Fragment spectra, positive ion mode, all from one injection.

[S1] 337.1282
319.1244|100,291.1252|76,231.1011|72,273.1146|70,245.1163|67,157.1017|61 [C12H13+],185.0964|61 [C13H13O+],319.2060|60,173.0963|59 [C12H13O+],145.1011|58 [C11H13+],161.0956|58,227.1072|55 [C15H15O2+],203.1061|53,199.1114|52,159.0807|51 [C11H11O+],187.1122|50 [C13H15O+],131.0857|48 [C10H11+],213.0908|48 [C14H13O2+],201.0918|48 [C13H13O2+],217.0847|47,189.0906|46,147.0803|46 [C10H11O+]
Result: C17H21O7+; most likely C17H20O7 as [M+H]+. No structure assigned. tR 3.2 min.

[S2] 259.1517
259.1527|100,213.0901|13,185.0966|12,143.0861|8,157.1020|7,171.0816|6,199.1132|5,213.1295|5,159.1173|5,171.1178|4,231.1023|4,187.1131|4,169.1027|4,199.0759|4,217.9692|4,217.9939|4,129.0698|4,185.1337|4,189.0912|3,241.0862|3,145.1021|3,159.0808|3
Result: Composition C11H24NaO5+; not identified further. This ion alone may not settle the call. tR 3.2 min.

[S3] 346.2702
114.0917|100 [C6H12NO+],74.0971|40 [C4H12N+],241.1549|26,273.1809|20 [C13H25N2O4+ loss of C4H11N],224.1282|9,111.0445|7 [C6H7O2+],96.0813|6 [C6H10N+],131.1182|5 [C6H15N2O+],115.0756|4,143.0704|4,206.1177|4,57.0707|3,128.0710|3
Result: Tentative composition C17H36N3O4+. This ion alone may not settle the call. tR 3.2 min.

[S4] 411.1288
74.0971|100,411.1246|23,347.1121|23,259.0978|21 [C15H15O4+],189.0917|21 [C12H13O2+],217.0865|20 [C13H13O3+],229.0867|20 [C14H13O3+],301.1082|20 [C17H17O5+],83.0497|19 [C5H7O+],227.1074|19 [C15H15O2+],255.1017|18 [C16H15O3+],273.1121|18,215.1069|18 [C14H15O2+],199.1119|17 [C14H15O+],173.0969|17 [C12H13O+],201.0920|17 [C13H13O2+],197.0963|16 [C14H13O+],187.0757|15 [C12H11O2+],231.1019|15 [C14H15O3+],241.0858|15 [C15H13O3+],215.0710|15 [C13H11O3+],329.1414|15
Result: C19H23O10+; most likely C19H22O10 as [M+H]+. No structure assigned. tR 3.2 min.

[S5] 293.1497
293.1490|100 [precursor],275.1380|19,136.0759|18 [C8H10NO+],187.1116|18 [C13H15O+],247.0948|18,201.0914|16 [C13H13O2+ loss of C2H8N2O2],159.0807|16 [C11H11O+],173.0963|14 [C12H13O+],122.0604|14 [C7H8NO+],247.1447|13 [C14H19N2O2+ loss of CH2O2],145.1013|13 [C11H13+],159.1168|13 [C12H15+],187.0746|12,276.1227|12,229.0865|12 [C14H13O3+ loss of CH8N2O],147.0808|12 [C10H11O+],248.1283|11 [C14H18NO3+ loss of CH3NO],275.0980|11,124.0757|10 [C7H10NO+],263.1389|10,105.0702|10 [C8H9+],177.0915|10 [C11H13O2+]
Result: Tentative composition C15H21N2O4+. tR 3.2 min.

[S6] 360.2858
74.0970|100 [C4H12N+],142.1228|85 [C8H16NO+],269.1860|63,100.1124|30 [C6H14N+],287.1969|19 [C14H27N2O4+ loss of C4H11N],210.1482|16,228.1587|16,159.1492|12 [C8H19N2O+],72.0450|10 [C3H6NO+],342.1405|9,83.0861|8 [C6H11+],342.0969|8,182.1542|7 [C11H20NO+],57.0706|7 [C4H9+],307.1180|6,111.0445|5 [C6H7O2+],60.0451|4 [C2H6NO+],105.0698|4 [C8H9+],279.1219|4,300.1234|4,218.1157|4,254.1223|4
Result: C18H38N3O4+; most likely C18H34N2O4 as [M+NH4]+. No structure assigned. This scan alone may not settle the call. tR 3.2 min.

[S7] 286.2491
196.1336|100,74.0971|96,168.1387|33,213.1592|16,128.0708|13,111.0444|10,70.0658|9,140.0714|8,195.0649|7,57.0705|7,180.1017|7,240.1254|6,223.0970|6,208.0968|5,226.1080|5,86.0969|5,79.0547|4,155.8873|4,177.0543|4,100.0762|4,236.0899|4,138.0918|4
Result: Tentative formulas, best first: C15H32N3O2+ (53% of fragment height). Fragments with one fitting formula: 168.1387 C10H18NO+, 128.0708 C6H10NO2+, 74.0971 C4H12N+, 70.0658 C4H8N+, 57.0705 C4H9+. tR 3.3 min.

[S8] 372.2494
210.1489|100 [C12H20NO2+],182.1541|38 [C11H20NO+],100.1125|23 [C6H14N+],228.1595|19 [C12H22NO3+],128.0708|18 [C6H10NO2+],337.2121|18,111.0444|10 [C6H7O2+],227.1755|10 [C12H23N2O2+],245.1860|9 [C12H25N2O3+],100.0762|8 [C5H10NO+],140.0707|7 [C7H10NO2+],355.2231|6 [C18H31N2O5+ loss of NH3],354.2386|5,83.0861|5 [C6H11+],209.1648|4 [C12H21N2O+],117.0549|3
Result: C18H34N3O5+; most likely C18H33N3O5 as [M+H]+. No structure assigned. Class: Fatty Acyls. tR 3.3 min.

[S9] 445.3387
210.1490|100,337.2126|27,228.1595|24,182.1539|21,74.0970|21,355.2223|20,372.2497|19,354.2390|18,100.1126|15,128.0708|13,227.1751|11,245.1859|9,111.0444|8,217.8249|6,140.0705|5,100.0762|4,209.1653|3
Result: Tentative formulas, best first: C22H45N4O5+ (55% of fragment height). Fragments with one fitting formula: 128.0708 C6H10NO2+, 111.0444 C6H7O2+, 100.1126 C6H14N+, 74.0970 C4H12N+. tR 3.3 min.

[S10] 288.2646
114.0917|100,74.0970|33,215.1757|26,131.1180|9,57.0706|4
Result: Tentative formulas, best first: C15H34N3O2+ (91% of fragment height). The first would be C15H33N3O2 as [M+H]+. Assuming C15H34N3O2+: assigned ions: 215.1757 C11H23N2O2+, 131.1180 C6H15N2O+, 114.0917 C6H12NO+, 74.0970 C4H12N+. tR 3.3 min.

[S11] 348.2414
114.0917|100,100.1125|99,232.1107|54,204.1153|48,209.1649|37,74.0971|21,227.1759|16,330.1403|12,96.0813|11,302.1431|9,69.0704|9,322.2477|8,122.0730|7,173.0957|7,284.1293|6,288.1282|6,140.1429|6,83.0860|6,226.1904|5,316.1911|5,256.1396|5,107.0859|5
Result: Fragments with one fitting formula: 114.0917 C6H12NO+, 100.1125 C6H14N+, 96.0813 C6H10N+, 83.0860 C6H11+, 74.0971 C4H12N+, 69.0704 C5H9+. tR 3.3 min.

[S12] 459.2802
89.0602|100 [C4H9O2+ (piece *CCOCCO)],133.0861|35 [C6H13O3+ (piece *CCOCCOCCO)],74.0970|14,87.0448|7 [C4H7O2+],177.1124|4
Result: Likely decaethylene glycol, OCCOCCOCCOCCOCCOCCOCCOCCOCCOCCO (C20H42O11, [M+H]+). Class: Organooxygen compounds. tR 3.4 min.
Possible structures for C20H42O11 [M+H]+ (probability): decaethylene glycol, OCCOCCOCCOCCOCCOCCOCCOCCOCCOCCO, p=90%; not listed, p=10%

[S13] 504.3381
74.0970|100,89.0603|60 [C4H9O2+],133.0864|33 [C6H13O3+],177.1115|8,303.3228|7,57.0707|7 [C4H9+],87.0444|7 [C4H7O2+],482.7355|6,133.0974|6,63.0643|5,133.8438|5,63.9598|5
Result: Composition C22H50NO11+; not identified further. Class: Organooxygen compounds. This scan alone may not settle the call. tR 3.4 min.

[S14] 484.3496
74.0970|100 [C4H12N+],114.0916|44 [C6H12NO+],210.1487|31,57.0705|9 [C4H9+],100.1124|9 [C6H14N+],182.1540|8 [C11H20NO+],241.1551|6 [C12H21N2O3+],467.3205|6,227.1764|5 [C12H23N2O2+],209.1653|5 [C12H21N2O+],111.0441|5 [C6H7O2+],357.2859|4,96.0814|4 [C6H10N+],354.2378|4,484.3468|4 [precursor],128.0705|4,337.2130|4,340.2583|4,224.1276|4,95.0856|3,175.0746|3,385.1311|3
Result: C24H46N5O5+; most likely C24H45N5O5 as [M+H]+. No structure assigned. This scan alone may not settle the call. tR 3.4 min.

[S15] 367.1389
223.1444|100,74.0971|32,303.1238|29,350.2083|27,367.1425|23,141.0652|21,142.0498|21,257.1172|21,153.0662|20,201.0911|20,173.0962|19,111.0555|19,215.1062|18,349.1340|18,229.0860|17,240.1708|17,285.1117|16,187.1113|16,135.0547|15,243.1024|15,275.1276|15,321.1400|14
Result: C18H23O8+; most likely C18H22O8 as [M+H]+. No structure assigned. tR 3.4 min.

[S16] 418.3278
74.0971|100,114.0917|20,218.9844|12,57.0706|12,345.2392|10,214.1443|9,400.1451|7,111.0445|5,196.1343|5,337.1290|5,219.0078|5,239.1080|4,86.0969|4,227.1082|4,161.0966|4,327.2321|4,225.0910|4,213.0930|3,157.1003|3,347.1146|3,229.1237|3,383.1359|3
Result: Fragments with one fitting formula: 114.0917 C6H12NO+, 111.0445 C6H7O2+, 74.0971 C4H12N+, 57.0706 C4H9+. tR 3.4 min.

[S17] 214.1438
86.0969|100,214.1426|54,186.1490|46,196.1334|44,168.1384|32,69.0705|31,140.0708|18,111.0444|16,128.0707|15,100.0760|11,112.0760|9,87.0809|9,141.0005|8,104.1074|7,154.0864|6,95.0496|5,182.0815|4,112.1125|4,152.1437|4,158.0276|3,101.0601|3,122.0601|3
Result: Mass differences fit H2O to 196.1334, CO to 186.1490, CH2O2 to 168.1384. Fragments with one fitting formula: 154.0864 C8H12NO2+, 140.0708 C7H10NO2+, 128.0707 C6H10NO2+, 112.0760 C6H10NO+, 111.0444 C6H7O2+, 104.1074 C5H14NO+, 100.0760 C5H10NO+, 95.0496 C6H7O+, 87.0809 C5H11O+, 86.0969 C5H12N+, 69.0705 C5H9+. Often a marker: 86.0969 (leucine or isoleucine immonium); isomers are possible. tR 3.4 min.

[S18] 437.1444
74.0971|100,437.1418|96 [precursor],373.1313|38,313.1084|35 [C18H17O5+],243.1020|34 [C15H15O3+],391.1473|32,327.1234|32 [C19H19O5+],299.1287|31 [C18H19O4+],227.1072|29 [C15H15O2+],419.1364|29 [C21H23O9+ loss of H2O],83.0500|29 [C5H7O+],309.1106|28,213.0912|27 [C14H13O2+],229.1234|26 [C15H17O2+],257.0825|26 [C15H13O4+],241.1217|26,201.0918|25 [C13H13O2+],181.1020|24 [C14H13+],187.0753|24 [C12H11O2+],299.0920|24 [C17H15O5+],69.0339|24 [C4H5O+],355.1174|24
Result: C21H25O10+; most likely C21H24O10 as [M+H]+. No structure assigned. tR 3.4 min.

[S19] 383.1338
74.0971|100,319.1154|35,218.2085|28,231.1021|26 [C14H15O3+],301.1077|25 [C17H17O5+ loss of CH6O4],259.0966|25 [C15H15O4+],215.1059|24,213.0915|23 [C14H13O2+],365.1239|23 [C18H21O8+ loss of H2O],203.1067|23 [C13H15O2+],185.0964|23 [C13H13O+],337.1297|22 [C17H21O7+ loss of CH2O2],273.1124|21 [C16H17O4+],217.0864|21 [C13H13O3+],175.0757|21 [C11H11O2+],227.1064|20,187.1120|20 [C13H15O+],383.1337|20 [precursor],255.1013|19,191.0698|19,189.0906|19,199.1110|19
Result: C18H23O9+; most likely C18H22O9 as [M+H]+. No structure assigned. tR 3.4 min.

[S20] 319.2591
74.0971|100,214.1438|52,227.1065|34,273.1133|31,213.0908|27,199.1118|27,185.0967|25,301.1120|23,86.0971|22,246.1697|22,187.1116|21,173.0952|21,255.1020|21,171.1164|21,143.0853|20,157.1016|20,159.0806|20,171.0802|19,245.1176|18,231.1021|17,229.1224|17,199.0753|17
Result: Fragments with one fitting formula: 86.0971 C5H12N+, 74.0971 C4H12N+. Often a marker: 86.0971 (leucine or isoleucine immonium); isomers are possible. tR 3.4 min.

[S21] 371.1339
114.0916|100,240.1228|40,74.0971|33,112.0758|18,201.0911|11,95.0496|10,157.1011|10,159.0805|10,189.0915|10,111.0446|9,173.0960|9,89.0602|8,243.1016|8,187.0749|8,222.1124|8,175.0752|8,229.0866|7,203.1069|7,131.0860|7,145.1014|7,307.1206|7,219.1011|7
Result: Tentative composition C17H23O9+. This scan alone may not settle the call. Much of the strong signal is not assigned to this ion. tR 3.4 min.

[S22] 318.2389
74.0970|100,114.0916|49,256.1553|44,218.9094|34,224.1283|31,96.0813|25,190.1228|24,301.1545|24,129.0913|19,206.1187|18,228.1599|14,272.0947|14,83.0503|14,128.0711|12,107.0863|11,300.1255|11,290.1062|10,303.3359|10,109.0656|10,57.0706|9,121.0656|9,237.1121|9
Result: Tentative formulas, best first: C15H32N3O4+ (49% of fragment height). Fragments with one fitting formula: 129.0913 C7H13O2+, 128.0711 C6H10NO2+, 114.0916 C6H12NO+, 109.0656 C7H9O+, 107.0863 C8H11+, 96.0813 C6H10N+, 74.0970 C4H12N+. tR 3.4 min.

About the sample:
Source given for the study: environmental samples
Acquired on: Q Exactive HF
Preparation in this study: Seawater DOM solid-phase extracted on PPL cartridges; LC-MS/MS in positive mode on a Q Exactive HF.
Sample: setting: incubation experiment E3; extract: PPL solid-phase extraction; method: LC-MS/MS positive mode, Q Exactive HF; material: seawater dissolved organic matter
Project: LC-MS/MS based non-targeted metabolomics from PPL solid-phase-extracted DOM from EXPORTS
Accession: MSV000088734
